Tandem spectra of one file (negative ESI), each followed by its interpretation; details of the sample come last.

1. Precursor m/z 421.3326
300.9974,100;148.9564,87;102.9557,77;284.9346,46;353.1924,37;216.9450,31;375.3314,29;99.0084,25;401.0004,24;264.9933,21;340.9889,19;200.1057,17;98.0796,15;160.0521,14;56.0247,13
The ion is C26H45O4-. Another ion of the same compound would help confirm this. Much of the strong signal is not assigned to this ion. The spectrum may be mixed. RT 7.9 min. Collision energy 40.

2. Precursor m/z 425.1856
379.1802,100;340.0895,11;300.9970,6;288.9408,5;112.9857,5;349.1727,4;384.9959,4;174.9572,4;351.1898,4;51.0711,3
Ranked ion formulas (unconfirmed): C27H25N2O3- (33% of fragment height). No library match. RT 7.9 min. Collision energy 40.

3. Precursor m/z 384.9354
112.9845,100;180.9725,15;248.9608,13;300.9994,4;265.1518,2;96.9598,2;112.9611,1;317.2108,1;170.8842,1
Probably not a sample metabolite as such: salt cluster ion, C6O6F9Na2-. Confidence 0.96. RT 7.9 min. Collision energy 40.

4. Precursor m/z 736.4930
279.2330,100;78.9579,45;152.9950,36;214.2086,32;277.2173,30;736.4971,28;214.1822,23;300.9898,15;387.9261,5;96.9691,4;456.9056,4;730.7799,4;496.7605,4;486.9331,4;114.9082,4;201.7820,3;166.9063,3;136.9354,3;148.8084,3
Best ion formula, uncertain: C41H71NO8P-. This scan alone may not settle the call. RT 7.9 min. Collision energy 40.

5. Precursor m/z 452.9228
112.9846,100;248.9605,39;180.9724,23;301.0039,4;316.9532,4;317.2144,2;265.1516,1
Likely inorganic or metal-containing ion. Confidence 0.80. RT 7.9 min. Collision energy 40.

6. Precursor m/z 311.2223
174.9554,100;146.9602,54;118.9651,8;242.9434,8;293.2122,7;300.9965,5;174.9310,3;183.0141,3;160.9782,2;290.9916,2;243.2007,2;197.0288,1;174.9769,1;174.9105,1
Best ion formula, uncertain: C18H31O4-. This spectrum alone may not be enough to confirm it. Much of the strong signal is not assigned to this ion. The spectrum may be mixed. RT 7.9 min. Collision energy 40.

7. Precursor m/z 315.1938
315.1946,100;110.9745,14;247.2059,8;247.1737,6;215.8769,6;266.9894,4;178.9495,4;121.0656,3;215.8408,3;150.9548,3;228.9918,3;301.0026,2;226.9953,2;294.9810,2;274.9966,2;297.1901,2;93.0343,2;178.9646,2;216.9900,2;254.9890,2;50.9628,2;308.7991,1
No formula scored well. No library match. RT 7.9 min. Collision energy 40.

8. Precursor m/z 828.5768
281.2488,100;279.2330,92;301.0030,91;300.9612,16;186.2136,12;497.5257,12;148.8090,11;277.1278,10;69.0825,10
Best ion formula, uncertain: C45H83NO10P-. RT 7.9 min. Collision energy 40.

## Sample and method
Organism or sample type: Triticum aestivum
Acquired on: Thermo Q Exactive HF-X Orbitrap
Strain: Zhoumai 22
Method: negative polarity, C18
Material: grain
Extract: 80% methanol
Sample: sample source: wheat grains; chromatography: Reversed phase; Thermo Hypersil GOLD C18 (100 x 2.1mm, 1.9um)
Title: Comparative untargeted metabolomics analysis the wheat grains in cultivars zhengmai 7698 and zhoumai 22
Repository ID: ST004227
